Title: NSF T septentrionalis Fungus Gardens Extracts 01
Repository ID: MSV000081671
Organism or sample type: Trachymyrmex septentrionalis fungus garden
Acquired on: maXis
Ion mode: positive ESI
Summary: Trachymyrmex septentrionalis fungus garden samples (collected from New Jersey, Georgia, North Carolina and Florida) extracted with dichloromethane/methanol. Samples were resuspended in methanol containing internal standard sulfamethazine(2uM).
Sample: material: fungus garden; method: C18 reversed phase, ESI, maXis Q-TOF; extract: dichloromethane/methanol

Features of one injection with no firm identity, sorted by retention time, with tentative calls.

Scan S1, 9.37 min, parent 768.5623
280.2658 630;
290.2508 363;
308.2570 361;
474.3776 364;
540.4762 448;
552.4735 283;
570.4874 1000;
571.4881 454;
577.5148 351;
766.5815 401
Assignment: Tentative composition C43H78NO10+.
Peaks: 570.4874 C37H64NO3+; 540.4762 C36H62NO2+; 474.3776 C26H52NO6+; 308.2570 C19H34NO2+

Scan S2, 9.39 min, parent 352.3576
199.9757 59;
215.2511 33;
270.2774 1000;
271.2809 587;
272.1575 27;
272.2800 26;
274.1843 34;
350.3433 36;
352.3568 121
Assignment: Tentative composition C23H46NO+. This scan alone may not settle the call.

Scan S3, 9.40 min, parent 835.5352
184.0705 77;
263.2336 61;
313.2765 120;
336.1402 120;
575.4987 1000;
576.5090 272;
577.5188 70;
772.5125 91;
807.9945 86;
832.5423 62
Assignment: Tentative composition C43H80O13P+. This scan alone may not settle the call.

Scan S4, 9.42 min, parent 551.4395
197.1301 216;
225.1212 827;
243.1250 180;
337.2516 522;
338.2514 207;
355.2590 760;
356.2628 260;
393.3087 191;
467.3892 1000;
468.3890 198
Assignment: Tentative composition C32H59N2O5+. This scan alone may not settle the call.

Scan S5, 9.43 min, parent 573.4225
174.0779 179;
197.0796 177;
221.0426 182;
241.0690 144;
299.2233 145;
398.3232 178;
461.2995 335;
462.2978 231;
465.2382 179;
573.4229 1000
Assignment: Tentative composition C32H58N2NaO5+. This ion alone may not settle the call.

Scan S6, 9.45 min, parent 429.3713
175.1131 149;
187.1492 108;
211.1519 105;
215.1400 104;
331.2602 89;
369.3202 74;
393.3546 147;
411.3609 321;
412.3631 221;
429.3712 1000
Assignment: Tentative composition C29H49O2+.

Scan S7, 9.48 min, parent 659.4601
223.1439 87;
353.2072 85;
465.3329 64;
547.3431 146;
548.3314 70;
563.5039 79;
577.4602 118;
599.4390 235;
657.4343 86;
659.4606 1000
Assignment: Tentative composition C36H64N2NaO7+. This scan alone may not settle the call.

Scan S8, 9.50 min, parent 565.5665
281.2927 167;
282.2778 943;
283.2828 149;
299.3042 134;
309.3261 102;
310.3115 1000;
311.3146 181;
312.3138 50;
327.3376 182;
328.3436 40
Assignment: Likely N-[2-(hexadecanoylamino)ethyl]octadecanamide, CCCCCCCCCCCCCCCCCC(=O)NCCNC(=O)CCCCCCCCCCCCCCC or a close isomer (C36H72N2O2, [M+H]+). Likely class: Fatty Acyls.
Chance of each structure for C36H72N2O2 [M+H]+: N-[2-(hexadecanoylamino)ethyl]octadecanamide, CCCCCCCCCCCCCCCCCC(=O)NCCNC(=O)CCCCCCCCCCCCCCC (0.73); none of these (0.27)
Peaks: 327.3376 C20H43N2O+; 310.3115 C20H40NO+; 309.3261 C20H41N2+; 299.3042 C18H39N2O+; 282.2778 C18H36NO+
